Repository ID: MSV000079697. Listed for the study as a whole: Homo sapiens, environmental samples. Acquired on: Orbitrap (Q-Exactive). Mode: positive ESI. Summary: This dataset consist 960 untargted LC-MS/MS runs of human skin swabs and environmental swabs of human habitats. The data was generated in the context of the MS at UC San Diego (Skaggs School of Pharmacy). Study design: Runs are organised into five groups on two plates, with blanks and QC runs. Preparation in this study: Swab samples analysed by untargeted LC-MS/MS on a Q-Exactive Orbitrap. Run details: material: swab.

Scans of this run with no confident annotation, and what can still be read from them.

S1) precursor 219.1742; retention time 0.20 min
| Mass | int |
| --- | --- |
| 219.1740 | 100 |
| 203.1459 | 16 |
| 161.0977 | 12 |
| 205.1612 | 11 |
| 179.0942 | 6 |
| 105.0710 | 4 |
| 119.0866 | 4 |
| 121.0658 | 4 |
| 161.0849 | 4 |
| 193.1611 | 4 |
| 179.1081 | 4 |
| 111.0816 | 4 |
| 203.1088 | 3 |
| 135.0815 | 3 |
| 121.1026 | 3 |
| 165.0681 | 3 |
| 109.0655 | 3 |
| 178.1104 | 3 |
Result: Ion formula probably C15H23O+.

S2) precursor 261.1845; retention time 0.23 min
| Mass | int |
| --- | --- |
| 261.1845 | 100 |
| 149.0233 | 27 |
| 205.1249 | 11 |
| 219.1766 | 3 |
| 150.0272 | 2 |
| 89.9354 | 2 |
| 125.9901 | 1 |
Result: Ion formula probably C17H25O2+. This scan alone may not settle the call.

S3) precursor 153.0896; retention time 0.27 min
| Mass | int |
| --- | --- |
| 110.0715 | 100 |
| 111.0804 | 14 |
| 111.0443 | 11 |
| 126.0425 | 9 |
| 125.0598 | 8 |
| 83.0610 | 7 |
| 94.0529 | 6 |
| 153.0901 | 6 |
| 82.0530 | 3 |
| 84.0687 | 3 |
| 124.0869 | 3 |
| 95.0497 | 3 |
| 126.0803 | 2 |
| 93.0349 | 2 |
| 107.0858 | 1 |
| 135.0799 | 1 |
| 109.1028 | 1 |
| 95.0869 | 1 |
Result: Ion C9H13O2+, likely [M+H]+ of C9H12O2; structure open.

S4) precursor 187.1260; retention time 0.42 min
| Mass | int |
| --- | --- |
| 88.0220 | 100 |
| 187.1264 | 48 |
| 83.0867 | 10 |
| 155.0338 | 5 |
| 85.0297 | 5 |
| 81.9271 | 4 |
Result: Ion C9H19N2S+, likely [M+H]+ of C9H18N2S; structure open. (p = 0.89).
Fragment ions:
187.1264 precursor
88.0220 C3H6NS+

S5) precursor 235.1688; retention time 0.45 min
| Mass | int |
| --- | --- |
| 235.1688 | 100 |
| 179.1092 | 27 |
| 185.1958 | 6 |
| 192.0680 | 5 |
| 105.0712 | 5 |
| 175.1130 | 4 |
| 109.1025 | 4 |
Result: Composition C15H23O2+; not identified further. This scan alone may not settle the call.

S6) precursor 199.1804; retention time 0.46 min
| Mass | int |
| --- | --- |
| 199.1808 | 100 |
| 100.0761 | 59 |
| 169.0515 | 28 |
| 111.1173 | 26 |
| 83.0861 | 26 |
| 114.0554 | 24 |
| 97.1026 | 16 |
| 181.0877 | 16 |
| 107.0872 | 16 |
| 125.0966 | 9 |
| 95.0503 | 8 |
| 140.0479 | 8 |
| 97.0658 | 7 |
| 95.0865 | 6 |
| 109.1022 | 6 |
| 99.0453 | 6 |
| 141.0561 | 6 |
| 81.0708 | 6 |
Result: Ion formula probably C11H23N2O+. This ion alone may not settle the call. (p = 0.84).
Fragment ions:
199.1808 precursor
111.1173 C8H15+
109.1022 C8H13+
100.0761 C5H10NO+
97.0658 C6H9O+
95.0865 C7H11+
83.0861 C6H11+
81.0708 C6H9+

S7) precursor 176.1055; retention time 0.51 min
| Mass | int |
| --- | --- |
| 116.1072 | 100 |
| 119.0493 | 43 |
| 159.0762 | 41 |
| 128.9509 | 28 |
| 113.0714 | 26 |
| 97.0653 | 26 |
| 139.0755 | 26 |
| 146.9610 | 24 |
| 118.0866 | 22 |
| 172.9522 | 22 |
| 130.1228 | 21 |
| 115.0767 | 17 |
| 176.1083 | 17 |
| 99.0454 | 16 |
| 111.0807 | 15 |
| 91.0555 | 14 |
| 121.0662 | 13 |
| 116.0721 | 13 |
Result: Low-mass fragments fit 111.0807 C7H11O+, 97.0653 C6H9O+.

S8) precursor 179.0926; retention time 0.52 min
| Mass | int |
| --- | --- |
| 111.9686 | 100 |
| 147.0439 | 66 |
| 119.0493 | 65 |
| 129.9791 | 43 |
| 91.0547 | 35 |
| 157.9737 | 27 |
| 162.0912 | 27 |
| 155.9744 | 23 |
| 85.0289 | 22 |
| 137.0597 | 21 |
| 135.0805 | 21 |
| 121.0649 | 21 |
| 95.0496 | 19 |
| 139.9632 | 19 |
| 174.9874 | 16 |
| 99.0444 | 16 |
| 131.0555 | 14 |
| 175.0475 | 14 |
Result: Ion formula probably C8H11N4O+. This scan alone may not settle the call.

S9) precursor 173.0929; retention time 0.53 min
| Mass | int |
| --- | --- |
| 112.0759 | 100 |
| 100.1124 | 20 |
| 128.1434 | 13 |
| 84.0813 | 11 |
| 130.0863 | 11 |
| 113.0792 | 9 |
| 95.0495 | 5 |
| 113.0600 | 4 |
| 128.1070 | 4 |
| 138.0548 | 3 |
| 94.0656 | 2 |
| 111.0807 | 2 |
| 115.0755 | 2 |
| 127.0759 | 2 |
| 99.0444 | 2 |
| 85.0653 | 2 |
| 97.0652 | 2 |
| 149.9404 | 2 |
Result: Ion C7H13N2O3+, likely [M+H]+ of C7H12N2O3; structure open. (p = 0.86).
Fragment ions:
130.0863 C6H12NO2+
113.0600 C6H9O2+
112.0759 C6H10NO+
95.0495 C6H7O+
84.0813 C5H10N+

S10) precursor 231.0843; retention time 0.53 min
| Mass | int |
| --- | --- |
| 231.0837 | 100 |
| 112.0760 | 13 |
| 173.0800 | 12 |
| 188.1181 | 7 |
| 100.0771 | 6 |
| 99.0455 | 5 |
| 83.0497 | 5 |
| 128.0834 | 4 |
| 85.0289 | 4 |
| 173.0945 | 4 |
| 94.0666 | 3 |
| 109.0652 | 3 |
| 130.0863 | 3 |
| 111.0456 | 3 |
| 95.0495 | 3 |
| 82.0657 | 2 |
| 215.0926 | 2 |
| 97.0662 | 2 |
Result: Low-mass fragments fit 112.0760 C6H10NO+, 95.0495 C6H7O+, 82.0657 C5H8N+.

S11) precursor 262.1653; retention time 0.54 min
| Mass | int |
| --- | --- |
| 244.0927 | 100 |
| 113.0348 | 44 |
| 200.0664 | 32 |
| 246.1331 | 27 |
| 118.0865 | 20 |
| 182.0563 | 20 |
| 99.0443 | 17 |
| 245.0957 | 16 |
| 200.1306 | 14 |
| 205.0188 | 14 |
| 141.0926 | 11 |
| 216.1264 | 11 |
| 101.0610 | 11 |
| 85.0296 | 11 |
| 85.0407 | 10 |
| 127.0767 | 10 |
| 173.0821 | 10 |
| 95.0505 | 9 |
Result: Ion formula probably C12H24NO5+. This scan alone may not settle the call. Some main peaks are unassigned, so the spectrum may be mixed.

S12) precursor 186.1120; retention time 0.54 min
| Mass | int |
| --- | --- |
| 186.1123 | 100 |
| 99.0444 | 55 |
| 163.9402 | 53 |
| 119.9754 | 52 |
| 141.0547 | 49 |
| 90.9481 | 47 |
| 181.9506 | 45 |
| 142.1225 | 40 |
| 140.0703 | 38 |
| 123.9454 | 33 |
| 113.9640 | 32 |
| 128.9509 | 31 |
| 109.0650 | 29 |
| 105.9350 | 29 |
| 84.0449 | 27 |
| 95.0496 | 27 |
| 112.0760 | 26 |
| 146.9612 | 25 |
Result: Composition C9H16NO3+; not identified further. This scan alone may not settle the call. (p = 0.97).
Fragment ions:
186.1123 precursor
141.0547 C7H9O3+
109.0650 C7H9O+
99.0444 C5H7O2+
95.0496 C6H7O+

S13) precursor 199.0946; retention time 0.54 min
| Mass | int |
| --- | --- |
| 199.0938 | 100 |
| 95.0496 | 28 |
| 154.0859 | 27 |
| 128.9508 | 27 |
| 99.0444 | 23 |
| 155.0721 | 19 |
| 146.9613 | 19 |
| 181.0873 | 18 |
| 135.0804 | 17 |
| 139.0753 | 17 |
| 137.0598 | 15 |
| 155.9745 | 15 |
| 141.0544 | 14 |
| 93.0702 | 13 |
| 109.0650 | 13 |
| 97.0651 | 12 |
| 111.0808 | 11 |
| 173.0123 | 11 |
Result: Low-mass fragments fit 135.0804 C9H11O+.

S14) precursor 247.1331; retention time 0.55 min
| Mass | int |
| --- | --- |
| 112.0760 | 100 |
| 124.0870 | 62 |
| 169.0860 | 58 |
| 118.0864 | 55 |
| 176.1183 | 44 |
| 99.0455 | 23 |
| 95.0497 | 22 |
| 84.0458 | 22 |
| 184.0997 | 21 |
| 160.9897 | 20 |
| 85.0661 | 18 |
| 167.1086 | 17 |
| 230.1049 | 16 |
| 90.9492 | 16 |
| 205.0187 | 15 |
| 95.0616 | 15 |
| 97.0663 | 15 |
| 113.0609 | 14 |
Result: Mass differences fit C6H6 to 169.0860. Low-mass fragments fit 124.0870 C6H10N3+, 112.0760 C6H10NO+, 95.0497 C6H7O+.

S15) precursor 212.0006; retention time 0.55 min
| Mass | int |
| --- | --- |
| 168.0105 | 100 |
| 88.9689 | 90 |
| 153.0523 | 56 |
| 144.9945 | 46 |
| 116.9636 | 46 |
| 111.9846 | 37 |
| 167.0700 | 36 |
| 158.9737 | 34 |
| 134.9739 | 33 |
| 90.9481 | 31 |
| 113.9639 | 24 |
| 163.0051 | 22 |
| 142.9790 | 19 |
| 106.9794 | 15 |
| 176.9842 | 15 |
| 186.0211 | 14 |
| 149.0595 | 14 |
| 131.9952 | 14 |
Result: Probably not a sample metabolite as such: iron adduct ion, FeC7H10NO3+. (p = 0.93)
